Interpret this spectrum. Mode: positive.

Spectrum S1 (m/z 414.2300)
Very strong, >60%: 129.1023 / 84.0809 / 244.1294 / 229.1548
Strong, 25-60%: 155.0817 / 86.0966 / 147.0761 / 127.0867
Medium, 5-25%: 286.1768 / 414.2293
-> Fragments with one fitting formula: 147.0761 C5H11N2O3+, 86.0966 C5H12N+, 84.0809 C5H10N+. It comes off at 0.6 min.

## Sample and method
Source: Bacillus subtilis
Acquired on: Q Exactive
Medium: LB
Title: Bacilus subtilis fungus interaction II
MassIVE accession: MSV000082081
